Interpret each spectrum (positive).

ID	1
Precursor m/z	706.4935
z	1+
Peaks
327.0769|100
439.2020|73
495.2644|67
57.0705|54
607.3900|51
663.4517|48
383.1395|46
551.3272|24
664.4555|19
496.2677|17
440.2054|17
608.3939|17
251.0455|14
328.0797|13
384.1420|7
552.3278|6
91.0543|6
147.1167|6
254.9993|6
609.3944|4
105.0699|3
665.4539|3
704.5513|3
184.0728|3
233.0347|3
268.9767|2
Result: Fragments with one fitting formula: 147.1167 C11H15+, 91.0543 C7H7+, 57.0705 C4H9+. No confident formula. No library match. Eluted at 5.2 min.

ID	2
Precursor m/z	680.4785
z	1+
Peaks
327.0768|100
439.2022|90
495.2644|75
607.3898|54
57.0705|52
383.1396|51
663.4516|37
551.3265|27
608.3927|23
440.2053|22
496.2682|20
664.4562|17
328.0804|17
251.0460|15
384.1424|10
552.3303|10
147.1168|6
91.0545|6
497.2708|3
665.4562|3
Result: Likely Tris(2,4-di-tert-butylphenyl)phosphate, CC(C)(C)c1ccc(OP(=O)(Oc2ccc(C(C)(C)C)cc2C(C)(C)C)Oc2ccc(C(C)(C)C)cc2C(C)(C)C)c(C(C)(C)C)c1 (C42H63O4P, [M+NH4]+). Likely class: Organic phosphoric acids and derivatives. Confidence 0.72. Eluted at 5.2 min.
Assigned peaks: 663.4516 = C42H64O4P+ loss of NH3 | 607.3898 = C38H56O4P+ loss of C4H11N | 551.3265 = C34H48O4P+ | 495.2644 = C30H40O4P+ | 439.2022 = C26H32O4P+ | 383.1396 = C22H24O4P+ | 327.0768 = C18H16O4P+ | 251.0460 = C12H12O4P+ | 147.1168 = C11H15+ | 91.0545 = C7H7+ | 57.0705 = C4H9+
Candidates for C42H63O4P [M+NH4]+, with the chance of each: Tris(2,4-di-tert-butylphenyl)phosphate, CC(C)(C)c1ccc(OP(=O)(Oc2ccc(C(C)(C)C)cc2C(C)(C)C)Oc2ccc(C(C)(C)C)cc2C(C)(C)C)c(C(C)(C)C)c1, p=0.72 | not listed, p=0.28

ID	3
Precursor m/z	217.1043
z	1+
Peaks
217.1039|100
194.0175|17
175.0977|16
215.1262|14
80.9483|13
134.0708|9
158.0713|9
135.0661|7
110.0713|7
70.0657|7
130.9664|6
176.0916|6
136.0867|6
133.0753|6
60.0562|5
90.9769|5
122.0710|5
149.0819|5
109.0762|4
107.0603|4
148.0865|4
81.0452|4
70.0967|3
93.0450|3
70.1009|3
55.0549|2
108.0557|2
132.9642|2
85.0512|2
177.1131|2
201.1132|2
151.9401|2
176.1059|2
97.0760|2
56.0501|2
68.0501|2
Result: Fragments with one fitting formula: 148.0865 C8H10N3+, 136.0867 C7H10N3+, 134.0708 C7H8N3+, 133.0753 C8H9N2+, 122.0710 C6H8N3+, 110.0713 C5H8N3+, 109.0762 C6H9N2+, 108.0557 C5H6N3+, 107.0603 C6H7N2+, 97.0760 C5H9N2+, 93.0450 C5H5N2+, 55.0549 C4H7+. Possible markers: 110.0713 (histidine immonium). No confident formula. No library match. Eluted at 5.2 min.

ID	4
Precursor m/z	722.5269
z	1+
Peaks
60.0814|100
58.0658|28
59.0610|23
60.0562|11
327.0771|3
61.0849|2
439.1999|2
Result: Fragments with one fitting formula: 60.0814 C3H10N+, 59.0610 C2H7N2+, 58.0658 C3H8N+. No confident formula. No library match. Eluted at 5.2 min.

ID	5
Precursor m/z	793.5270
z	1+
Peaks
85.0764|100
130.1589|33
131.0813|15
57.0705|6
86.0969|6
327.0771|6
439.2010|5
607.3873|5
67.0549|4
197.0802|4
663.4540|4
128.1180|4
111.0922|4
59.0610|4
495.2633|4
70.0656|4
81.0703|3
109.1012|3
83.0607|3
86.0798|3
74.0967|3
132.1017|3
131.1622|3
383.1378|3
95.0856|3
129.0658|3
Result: Fragments with one fitting formula: 131.0813 C5H11N2O2+, 130.1589 C8H20N+, 86.0969 C5H12N+, 85.0764 C4H9N2+, 57.0705 C4H9+. No confident formula. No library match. Eluted at 5.2 min.

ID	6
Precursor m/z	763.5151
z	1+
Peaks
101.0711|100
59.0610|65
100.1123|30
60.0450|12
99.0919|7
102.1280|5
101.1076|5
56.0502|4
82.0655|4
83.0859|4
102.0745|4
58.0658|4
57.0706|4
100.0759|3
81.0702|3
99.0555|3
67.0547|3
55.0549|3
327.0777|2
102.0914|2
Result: Fragments with one fitting formula: 101.0711 C4H9N2O+, 100.1123 C6H14N+, 99.0919 C5H11N2+, 60.0450 C2H6NO+, 59.0610 C2H7N2+. No confident formula. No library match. Eluted at 5.2 min.

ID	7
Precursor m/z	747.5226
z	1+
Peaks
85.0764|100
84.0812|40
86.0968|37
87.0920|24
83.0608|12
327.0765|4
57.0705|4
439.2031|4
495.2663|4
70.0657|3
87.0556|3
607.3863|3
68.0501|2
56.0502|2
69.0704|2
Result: Fragments with one fitting formula: 87.0920 C4H11N2+, 86.0968 C5H12N+, 85.0764 C4H9N2+, 84.0812 C5H10N+, 83.0608 C4H7N2+. Possible markers: 86.0968 (leucine or isoleucine immonium), 84.0812 (lysine or pipecolate immonium). No confident formula. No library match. Eluted at 5.2 min.

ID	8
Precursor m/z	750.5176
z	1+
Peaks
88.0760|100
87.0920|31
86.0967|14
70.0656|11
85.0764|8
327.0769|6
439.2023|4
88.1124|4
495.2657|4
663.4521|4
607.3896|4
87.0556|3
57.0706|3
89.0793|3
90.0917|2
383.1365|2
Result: Fragments with one fitting formula: 88.0760 C4H10NO+, 87.0920 C4H11N2+, 86.0967 C5H12N+, 85.0764 C4H9N2+, 70.0656 C4H8N+. No confident formula. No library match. Eluted at 5.2 min.

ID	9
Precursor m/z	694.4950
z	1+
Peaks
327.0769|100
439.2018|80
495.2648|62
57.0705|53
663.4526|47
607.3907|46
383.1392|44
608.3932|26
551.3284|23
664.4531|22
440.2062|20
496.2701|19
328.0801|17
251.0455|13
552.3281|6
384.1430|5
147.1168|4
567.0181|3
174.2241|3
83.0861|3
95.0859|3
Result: Neutral losses: CH5N to 663.4526. Fragments with one fitting formula: 57.0705 C4H9+. No confident formula. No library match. Eluted at 5.2 min.

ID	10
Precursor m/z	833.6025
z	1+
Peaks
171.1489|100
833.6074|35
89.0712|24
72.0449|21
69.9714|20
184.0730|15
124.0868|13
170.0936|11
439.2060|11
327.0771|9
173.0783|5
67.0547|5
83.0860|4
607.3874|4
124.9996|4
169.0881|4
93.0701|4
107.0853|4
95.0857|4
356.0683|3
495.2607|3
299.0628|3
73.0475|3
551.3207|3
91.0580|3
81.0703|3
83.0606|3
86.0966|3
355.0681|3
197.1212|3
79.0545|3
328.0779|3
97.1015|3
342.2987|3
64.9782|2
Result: Fragments with one fitting formula: 124.0868 C6H10N3+, 89.0712 C3H9N2O+, 72.0449 C3H6NO+. No confident formula. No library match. Eluted at 5.3 min.

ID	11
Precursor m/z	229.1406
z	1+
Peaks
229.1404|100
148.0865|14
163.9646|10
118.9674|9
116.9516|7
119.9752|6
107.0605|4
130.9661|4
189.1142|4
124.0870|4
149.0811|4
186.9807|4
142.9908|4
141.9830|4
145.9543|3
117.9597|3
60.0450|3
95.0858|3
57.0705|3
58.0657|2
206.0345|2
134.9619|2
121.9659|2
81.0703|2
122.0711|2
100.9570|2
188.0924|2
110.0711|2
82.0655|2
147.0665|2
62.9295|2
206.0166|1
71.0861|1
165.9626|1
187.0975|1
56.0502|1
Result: Best ion formula, uncertain: C10H22NaO4+. The call may need more than this one scan. Eluted at 5.3 min.

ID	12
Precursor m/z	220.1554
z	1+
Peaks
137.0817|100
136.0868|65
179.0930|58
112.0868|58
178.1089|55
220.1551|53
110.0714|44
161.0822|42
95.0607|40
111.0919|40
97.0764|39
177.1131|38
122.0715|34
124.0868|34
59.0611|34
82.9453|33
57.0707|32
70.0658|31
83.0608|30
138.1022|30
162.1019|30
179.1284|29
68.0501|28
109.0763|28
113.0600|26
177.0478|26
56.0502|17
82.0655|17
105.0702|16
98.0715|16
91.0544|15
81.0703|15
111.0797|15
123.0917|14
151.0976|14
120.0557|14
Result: Best ion formula, uncertain: C11H18N5+. Confidence 0.52. Eluted at 5.3 min.
Assigned peaks: 220.1551 = precursor | 179.1284 = C9H15N4+ loss of C2H3N | 178.1089 = C8H12N5+ loss of C3H6 | 162.1019 = C9H12N3+ loss of C2H6N2 | 161.0822 = C8H9N4+ loss of C3H9N | 151.0976 = C7H11N4+ loss of C4H7N | 138.1022 = C7H12N3+ loss of C4H6N2 | 137.0817 = C6H9N4+ loss of C5H9N | 136.0868 = C7H10N3+ loss of C4H8N2 | 124.0868 = C6H10N3+ loss of C5H8N2 | 123.0917 = C7H11N2+ loss of C4H7N3 | 122.0715 = C6H8N3+ loss of C5H10N2 | 120.0557 = C6H6N3+ | 112.0868 = C5H10N3+ | 111.0919 = C6H11N2+ | 110.0714 = C5H8N3+ | 109.0763 = C6H9N2+ | 105.0702 = C8H9+ | 98.0715 = C4H8N3+ | 97.0764 = C5H9N2+ | 95.0607 = C5H7N2+ | 91.0544 = C7H7+ | 83.0608 = C4H7N2+ | 82.0655 = C5H8N+ | 81.0703 = C6H9+ | 70.0658 = C4H8N+ | 68.0501 = C4H6N+ | 59.0611 = C2H7N2+ | 57.0707 = C4H9+ | 56.0502 = C3H6N+

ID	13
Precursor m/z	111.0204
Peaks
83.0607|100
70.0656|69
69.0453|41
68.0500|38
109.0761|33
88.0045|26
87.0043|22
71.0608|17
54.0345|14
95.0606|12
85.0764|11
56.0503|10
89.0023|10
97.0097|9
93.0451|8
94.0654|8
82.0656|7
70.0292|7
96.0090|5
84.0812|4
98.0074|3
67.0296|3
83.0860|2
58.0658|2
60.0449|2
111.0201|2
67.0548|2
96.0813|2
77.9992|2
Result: No confident formula. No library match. Eluted at 5.3 min.

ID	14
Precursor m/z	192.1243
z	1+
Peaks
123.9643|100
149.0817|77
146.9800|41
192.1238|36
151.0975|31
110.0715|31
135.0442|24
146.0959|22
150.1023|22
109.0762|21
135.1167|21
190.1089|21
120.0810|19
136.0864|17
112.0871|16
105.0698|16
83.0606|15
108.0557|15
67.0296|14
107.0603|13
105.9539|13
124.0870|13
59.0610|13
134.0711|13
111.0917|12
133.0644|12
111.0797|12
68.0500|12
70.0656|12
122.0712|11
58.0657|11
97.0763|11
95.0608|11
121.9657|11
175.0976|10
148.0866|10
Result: Best ion formula, uncertain: C9H14N5+. Confidence 0.57. Eluted at 5.3 min.
Assigned peaks: 192.1238 = precursor | 175.0976 = C9H11N4+ loss of NH3 | 151.0975 = C7H11N4+ loss of C2H3N | 150.1023 = C8H12N3+ loss of CH2N2 | 149.0817 = C7H9N4+ loss of C2H5N | 148.0866 = C8H10N3+ loss of CH4N2 | 136.0864 = C7H10N3+ loss of C2H4N2 | 134.0711 = C7H8N3+ loss of C2H6N2 | 133.0644 = C7H7N3+• | 124.0870 = C6H10N3+ loss of C3H4N2 | 122.0712 = C6H8N3+ loss of C3H6N2 | 112.0871 = C5H10N3+ loss of C4H4N2 | 111.0917 = C6H11N2+ loss of C3H3N3 | 110.0715 = C5H8N3+ loss of C4H6N2 | 109.0762 = C6H9N2+ loss of C3H5N3 | 108.0557 = C5H6N3+ loss of C4H8N2 | 107.0603 = C6H7N2+ loss of C3H7N3 | 97.0763 = C5H9N2+ loss of C4H5N3 | 95.0608 = C5H7N2+ loss of C4H7N3 | 83.0606 = C4H7N2+ | 70.0656 = C4H8N+ | 68.0500 = C4H6N+ | 67.0296 = C3H3N2+ | 59.0610 = C2H7N2+ | 58.0657 = C3H8N+

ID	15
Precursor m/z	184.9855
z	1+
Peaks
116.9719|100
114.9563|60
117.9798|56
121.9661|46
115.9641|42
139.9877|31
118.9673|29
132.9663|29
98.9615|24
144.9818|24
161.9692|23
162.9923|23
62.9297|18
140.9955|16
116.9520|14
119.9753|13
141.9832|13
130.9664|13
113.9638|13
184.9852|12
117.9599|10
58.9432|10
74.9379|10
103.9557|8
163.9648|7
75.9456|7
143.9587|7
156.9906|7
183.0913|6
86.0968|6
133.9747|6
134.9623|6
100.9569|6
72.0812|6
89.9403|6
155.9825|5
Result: Reads as inorganic or metal-containing ion. Confidence 0.80. Eluted at 5.3 min.

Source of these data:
MS platform: Q Exactive Plus
Run type: pooled QC
Method: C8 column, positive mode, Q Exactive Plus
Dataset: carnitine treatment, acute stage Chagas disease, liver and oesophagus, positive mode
